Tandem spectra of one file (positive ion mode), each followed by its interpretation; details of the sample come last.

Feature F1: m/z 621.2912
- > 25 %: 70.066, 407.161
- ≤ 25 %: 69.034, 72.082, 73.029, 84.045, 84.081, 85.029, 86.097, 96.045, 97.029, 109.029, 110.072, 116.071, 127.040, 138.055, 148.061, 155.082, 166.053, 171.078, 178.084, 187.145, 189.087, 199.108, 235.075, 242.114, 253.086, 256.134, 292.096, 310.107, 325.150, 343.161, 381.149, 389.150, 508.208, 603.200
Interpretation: Fragments with one fitting formula: 155.082 C7H11N2O2+, 110.072 C5H8N3+, 97.029 C5H5O2+, 86.097 C5H12N+, 70.066 C4H8N+. No confident formula. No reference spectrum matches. Eluted at 5.7 min.

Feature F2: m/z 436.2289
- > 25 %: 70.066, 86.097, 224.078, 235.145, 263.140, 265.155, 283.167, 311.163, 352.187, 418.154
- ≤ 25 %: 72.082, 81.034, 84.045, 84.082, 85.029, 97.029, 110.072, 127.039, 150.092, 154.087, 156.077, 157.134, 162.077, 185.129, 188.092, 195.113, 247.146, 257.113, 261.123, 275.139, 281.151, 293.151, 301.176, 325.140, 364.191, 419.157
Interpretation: Fragments with one fitting formula: 162.077 C6H12NO4+, 156.077 C6H10N3O2+, 154.087 C8H12NO2+, 150.092 C9H12NO+, 127.039 C6H7O3+, 110.072 C5H8N3+, 97.029 C5H5O2+, 86.097 C5H12N+, 85.029 C4H5O2+, 84.045 C4H6NO+, 81.034 C5H5O+, 72.082 C4H10N+, 70.066 C4H8N+. No confident formula. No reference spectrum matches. Eluted at 5.7 min.

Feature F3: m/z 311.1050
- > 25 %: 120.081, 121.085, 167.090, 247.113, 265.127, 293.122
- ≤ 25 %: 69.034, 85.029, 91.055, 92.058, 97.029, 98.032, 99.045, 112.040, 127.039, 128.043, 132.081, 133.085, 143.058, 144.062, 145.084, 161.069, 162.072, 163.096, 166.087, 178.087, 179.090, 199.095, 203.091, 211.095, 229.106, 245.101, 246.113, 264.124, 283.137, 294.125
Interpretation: Fragments with one fitting formula: 132.081 C9H10N+, 127.039 C6H7O3+, 120.081 C8H10N+, 97.029 C5H5O2+, 85.029 C4H5O2+, 69.034 C4H5O+. No confident formula. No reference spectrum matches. Eluted at 5.7 min.

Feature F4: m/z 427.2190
- > 25 %: 70.066 [C4H8N+], 395.194 [C18H27N4O6+ loss of CH4O], 427.219 [C19H31N4O7+ precursor]
- ≤ 25 %: 69.034 [C4H5O+], 72.082 [C4H10N+], 81.034 [C5H5O+], 84.045 [C4H6NO+], 84.082 [C5H10N+], 85.029 [C4H5O2+], 86.097 [C5H12N+], 97.029 [C5H5O2+], 98.061 [C5H8NO+], 110.072 [C5H8N3+], 111.045 [C6H7O2+], 116.071 [C5H10NO2+], 120.081 [C8H10N+], 126.055 [C6H8NO2+], 127.039 [C6H7O3+], 130.087 [C6H12NO2+], 156.077 [C6H10N3O2+], 169.134 [C9H17N2O+], 180.103 [C10H14NO2+], 183.150 [C10H19N2O+], 197.129 [C10H17N2O2+], 216.125 [C10H18NO4+], 251.151 [C12H19N4O2+ loss of C7H12O5], 265.122 [C16H15N3O+•], 295.130 [C14H19N2O5+ loss of C5H12N2O2], 298.143 [C15H22O6+•], 342.168 [C15H24N3O6+ loss of C4H7NO], 356.144, 367.114, 377.184 [C18H25N4O5+ loss of CH6O2], 381.105, 391.153, 409.165
Interpretation: Ion formula probably C19H31N4O7+. Another ion of the same compound would help confirm this. Eluted at 5.7 min.

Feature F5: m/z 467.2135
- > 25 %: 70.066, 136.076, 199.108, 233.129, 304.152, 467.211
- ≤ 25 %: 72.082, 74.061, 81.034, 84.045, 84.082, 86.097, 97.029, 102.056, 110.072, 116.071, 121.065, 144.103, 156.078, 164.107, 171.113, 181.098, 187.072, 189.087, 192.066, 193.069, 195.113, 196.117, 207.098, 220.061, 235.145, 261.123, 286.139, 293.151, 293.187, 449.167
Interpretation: Fragments with one fitting formula: 171.113 C8H15N2O2+, 156.078 C6H10N3O2+, 144.103 C7H14NO2+, 136.076 C8H10NO+, 121.065 C8H9O+, 116.071 C5H10NO2+, 110.072 C5H8N3+, 102.056 C4H8NO2+, 97.029 C5H5O2+, 86.097 C5H12N+, 84.082 C5H10N+, 84.045 C4H6NO+, 81.034 C5H5O+, 74.061 C3H8NO+, 72.082 C4H10N+, 70.066 C4H8N+. Candidate ion formulas, none certain: C21H31N4O8+, score 0.25. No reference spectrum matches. Eluted at 5.7 min.

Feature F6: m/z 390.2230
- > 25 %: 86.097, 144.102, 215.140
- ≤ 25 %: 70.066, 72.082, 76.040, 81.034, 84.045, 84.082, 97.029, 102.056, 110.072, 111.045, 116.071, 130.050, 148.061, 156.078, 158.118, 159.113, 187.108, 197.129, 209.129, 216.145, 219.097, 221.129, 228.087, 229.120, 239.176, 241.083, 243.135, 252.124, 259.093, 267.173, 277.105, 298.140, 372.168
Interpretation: Fragments with one fitting formula: 158.118 C8H16NO2+, 148.061 C5H10NO4+, 144.102 C7H14NO2+, 110.072 C5H8N3+, 102.056 C4H8NO2+, 86.097 C5H12N+, 84.045 C4H6NO+, 72.082 C4H10N+, 70.066 C4H8N+. Candidate ion formulas, none certain: C17H32N3O7+, score 0.31. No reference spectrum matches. Eluted at 5.7 min.

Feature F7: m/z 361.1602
- > 25 %: 151.087 [C8H11N2O+], 193.098 [C10H13N2O2+ loss of C5H12O6], 211.108 [C10H15N2O3+ loss of C5H10O5], 229.119 [C10H17N2O4+ loss of C5H8O4]
- ≤ 25 %: 57.034 [C3H5O+], 61.029, 73.029 [C3H5O2+], 85.029, 86.097, 97.029, 110.072, 115.040 [C5H7O3+], 149.071, 175.087, 181.098 [C9H13N2O2+ loss of C6H12O6], 199.108 [C9H15N2O3+ loss of C6H10O5], 295.166
Interpretation: Ion formula probably C15H25N2O8+. Eluted at 5.7 min.

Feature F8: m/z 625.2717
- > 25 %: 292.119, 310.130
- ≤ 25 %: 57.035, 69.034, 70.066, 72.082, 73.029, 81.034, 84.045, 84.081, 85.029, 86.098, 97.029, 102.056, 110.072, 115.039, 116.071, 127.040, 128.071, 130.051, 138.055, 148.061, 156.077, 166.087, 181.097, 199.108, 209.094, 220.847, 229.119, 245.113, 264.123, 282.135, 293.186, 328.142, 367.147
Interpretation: Fragments with one fitting formula: 156.077 C6H10N3O2+, 148.061 C5H10NO4+, 128.071 C6H10NO2+, 127.040 C6H7O3+, 115.039 C5H7O3+, 110.072 C5H8N3+, 102.056 C4H8NO2+, 97.029 C5H5O2+, 85.029 C4H5O2+, 84.045 C4H6NO+, 81.034 C5H5O+, 73.029 C3H5O2+, 69.034 C4H5O+. No confident formula. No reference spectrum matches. Eluted at 5.7 min.

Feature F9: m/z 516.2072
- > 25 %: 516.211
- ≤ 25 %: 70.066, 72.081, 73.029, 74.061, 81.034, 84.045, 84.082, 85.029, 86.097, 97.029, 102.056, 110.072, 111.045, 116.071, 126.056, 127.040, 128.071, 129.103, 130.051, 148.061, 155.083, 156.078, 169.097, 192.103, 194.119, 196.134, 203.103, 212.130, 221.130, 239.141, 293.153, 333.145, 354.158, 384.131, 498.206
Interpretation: Precursor loses C12H20O10 to 192.103. Fragments with one fitting formula: 156.078 C6H10N3O2+, 148.061 C5H10NO4+, 130.051 C5H8NO3+, 129.103 C6H13N2O+, 128.071 C6H10NO2+, 127.040 C6H7O3+, 126.056 C6H8NO2+, 116.071 C5H10NO2+, 111.045 C6H7O2+, 110.072 C5H8N3+, 102.056 C4H8NO2+, 97.029 C5H5O2+, 86.097 C5H12N+, 85.029 C4H5O2+, 84.082 C5H10N+, 84.045 C4H6NO+, 81.034 C5H5O+, 73.029 C3H5O2+, 72.081 C4H10N+, 70.066 C4H8N+. No confident formula. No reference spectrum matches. Eluted at 5.7 min.

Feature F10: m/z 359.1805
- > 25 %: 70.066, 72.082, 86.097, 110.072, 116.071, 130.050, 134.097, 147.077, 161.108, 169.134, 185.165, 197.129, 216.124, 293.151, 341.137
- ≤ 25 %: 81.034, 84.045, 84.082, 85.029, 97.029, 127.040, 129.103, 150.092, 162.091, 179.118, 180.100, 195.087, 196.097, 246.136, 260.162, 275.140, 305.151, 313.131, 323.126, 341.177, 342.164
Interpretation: Precursor loses 3 H2O to 305.151, C6H10O5 to 197.129, C6H12O6 to 179.118. Fragments with one fitting formula: 169.134 C9H17N2O+, 161.108 C10H13N2+, 150.092 C9H12NO+, 147.077 C5H11N2O3+, 134.097 C9H12N+, 130.050 C5H8NO3+, 129.103 C6H13N2O+, 127.040 C6H7O3+, 116.071 C5H10NO2+, 110.072 C5H8N3+, 97.029 C5H5O2+, 86.097 C5H12N+, 85.029 C4H5O2+, 84.082 C5H10N+, 84.045 C4H6NO+, 81.034 C5H5O+, 72.082 C4H10N+, 70.066 C4H8N+. No confident formula. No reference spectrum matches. Eluted at 5.7 min.

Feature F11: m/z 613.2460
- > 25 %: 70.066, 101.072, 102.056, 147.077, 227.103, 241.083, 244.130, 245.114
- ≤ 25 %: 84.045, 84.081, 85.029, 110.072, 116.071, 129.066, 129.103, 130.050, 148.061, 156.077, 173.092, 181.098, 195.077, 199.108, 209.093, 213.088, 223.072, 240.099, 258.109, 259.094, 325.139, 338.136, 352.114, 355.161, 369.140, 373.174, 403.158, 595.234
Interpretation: Fragments with one fitting formula: 156.077 C6H10N3O2+, 147.077 C5H11N2O3+, 130.050 C5H8NO3+, 116.071 C5H10NO2+, 110.072 C5H8N3+, 102.056 C4H8NO2+, 101.072 C4H9N2O+, 84.045 C4H6NO+, 70.066 C4H8N+. No confident formula. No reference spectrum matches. Eluted at 5.7 min.

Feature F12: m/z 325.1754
- > 25 %: 163.087 [C9H11N2O+ loss of C7H14O4], 196.109, 235.108 [C12H15N2O3+ loss of C4H10O2], 325.177 [C16H25N2O5+ precursor]
- ≤ 25 %: 70.066 [C4H8N+], 72.082 [C4H10N+], 81.034 [C5H5O+], 84.045 [C4H6NO+], 84.082 [C5H10N+], 85.029 [C4H5O2+], 86.097 [C5H12N+], 96.045 [C5H6NO+], 97.029 [C5H5O2+], 110.071, 116.071 [C5H10NO2+], 130.086 [C6H12NO2+ loss of C10H13NO3], 154.087 [C8H12NO2+ loss of C8H13NO3], 178.086, 178.098, 181.098 [C9H13N2O2+ loss of C7H12O3], 182.081 [C9H12NO3+ loss of C7H13NO2], 192.102 [C11H14NO2+ loss of C5H11NO3], 193.134 [C11H17N2O+ loss of C5H8O4], 208.118, 221.093 [C11H13N2O3+ loss of C5H12O2], 226.119, 239.103 [C11H15N2O4+ loss of C5H10O], 247.109 [C13H15N2O3+ loss of C3H10O2], 254.114, 265.120 [C13H17N2O4+ loss of C3H8O], 279.135 [C14H19N2O4+ loss of C2H6O], 280.119 [C14H18NO5+ loss of C2H7N], 289.120, 307.093, 307.130, 308.114
Interpretation: Ion formula C16H25N2O5+; adduct and structure open. Another ion of the same compound would help confirm this. Eluted at 5.7 min.

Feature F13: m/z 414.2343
- > 25 %: 70.066 [C4H8N+], 173.093 [C7H13N2O3+], 174.096, 211.145 [C11H19N2O2+], 396.167, 396.224, 414.236 [C18H32N5O6+ precursor]
- ≤ 25 %: 71.069, 84.045 [C4H6NO+], 86.097 [C5H12N+], 102.056 [C4H8NO2+], 110.072 [C5H8N3+], 111.045 [C6H7O2+], 129.103 [C6H13N2O+], 130.050 [C5H8NO3+], 144.066 [C6H10NO3+], 148.061 [C5H10NO4+], 156.078 [C6H10N3O2+], 165.055 [C9H9O3+], 170.045 [C7H8NO4+], 171.049, 178.087 [C10H12NO2+], 181.098 [C9H13N2O2+], 182.101, 187.072 [C7H11N2O4+], 188.076, 188.104 [C7H14N3O3+], 205.083 [C7H13N2O5+], 206.085 [C14H10N2+•], 209.093 [C10H13N2O3+], 210.096, 257.114 [C11H17N2O5+ loss of C7H15N3O], 288.124 [C16H18NO4+ loss of C2H14N4O2], 322.188 [C15H24N5O3+ loss of C3H8O3], 378.159, 397.214
Interpretation: Ion C18H32N5O6+, likely [M+H]+ of C18H31N5O6; structure open. Eluted at 5.7 min.

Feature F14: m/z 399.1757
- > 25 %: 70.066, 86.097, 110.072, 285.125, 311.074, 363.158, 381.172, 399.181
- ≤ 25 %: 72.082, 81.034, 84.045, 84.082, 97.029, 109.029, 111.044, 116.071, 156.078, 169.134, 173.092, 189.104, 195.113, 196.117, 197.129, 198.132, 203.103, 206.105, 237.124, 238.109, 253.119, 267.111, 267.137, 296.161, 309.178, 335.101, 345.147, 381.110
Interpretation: Precursor loses 3 H2O to 345.147, C6H10O4 to 253.119, C6H10O5 to 237.124. Fragments with one fitting formula: 173.092 C7H13N2O3+, 156.078 C6H10N3O2+, 116.071 C5H10NO2+, 111.044 C6H7O2+, 110.072 C5H8N3+, 109.029 C6H5O2+, 97.029 C5H5O2+, 86.097 C5H12N+, 84.082 C5H10N+, 84.045 C4H6NO+, 81.034 C5H5O+, 72.082 C4H10N+, 70.066 C4H8N+. No confident formula. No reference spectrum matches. Eluted at 5.7 min.

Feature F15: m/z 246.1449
- > 25 %: 70.066 [C4H8N+ loss of C6H12N2O4], 72.082 [C4H10N+ loss of C6H10N2O4], 86.097 [C5H12N+ loss of C5H8N2O4], 91.055 [C7H7+ loss of C3H13N3O4], 97.029 [C5H5O2+ loss of C5H15N3O2], 143.118 [C7H15N2O+ loss of C3H5NO3], 200.128
- ≤ 25 %: 71.069, 81.034 [C5H5O+ loss of C5H15N3O3], 84.045 [C4H6NO+ loss of C6H14N2O3], 87.056 [C3H7N2O+ loss of C7H13NO3], 96.045 [C5H6NO+ loss of C5H14N2O3], 105.071 [C8H9+ loss of C2H11N3O4], 107.050 [C7H7O+ loss of C3H13N3O3], 112.040 [C5H6NO2+ loss of C5H14N2O2], 120.081 [C8H10N+ loss of C2H10N2O4], 126.056 [C6H8NO2+ loss of C4H12N2O2], 130.065 [C9H8N+ loss of CH12N2O4], 132.081 [C9H10N+ loss of CH10N2O4], 136.076 [C8H10NO+ loss of C2H10N2O3], 141.066 [C6H9N2O2+ loss of C4H11NO2], 141.102 [C7H13N2O+ loss of C3H7NO3], 156.081, 158.096, 166.087 [C9H12NO2+ loss of CH8N2O2], 174.090, 182.098, 182.118, 186.091, 187.108 [C8H15N2O3+ loss of C2H5NO], 200.094, 202.086, 212.092, 216.103, 219.113, 228.103
Interpretation: Ion formula probably C10H20N3O4+. Eluted at 5.7 min.

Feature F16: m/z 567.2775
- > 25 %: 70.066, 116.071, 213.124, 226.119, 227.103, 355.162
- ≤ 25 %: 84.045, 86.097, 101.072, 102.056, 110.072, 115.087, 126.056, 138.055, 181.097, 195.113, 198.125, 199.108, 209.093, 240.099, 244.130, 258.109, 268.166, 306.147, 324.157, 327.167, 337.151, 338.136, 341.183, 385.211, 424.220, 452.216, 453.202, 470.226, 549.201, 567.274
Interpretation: Fragments with one fitting formula: 126.056 C6H8NO2+, 116.071 C5H10NO2+, 115.087 C5H11N2O+, 110.072 C5H8N3+, 101.072 C4H9N2O+, 70.066 C4H8N+. No confident formula. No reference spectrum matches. Eluted at 5.7 min.

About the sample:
Source given for the study: cereal vinegar sediment (food)
Mass spectrometer: Q Exactive HF-X
Preparation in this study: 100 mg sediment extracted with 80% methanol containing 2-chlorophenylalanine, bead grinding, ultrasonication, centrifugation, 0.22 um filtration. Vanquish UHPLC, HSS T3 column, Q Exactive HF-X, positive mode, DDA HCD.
Material: cereal vinegar sediment
Method: positive mode, HSS T3, Q Exactive HF-X
Extract: 80% methanol
Project: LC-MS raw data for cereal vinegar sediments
Tags: cereal vinegar sediment, LC-MS
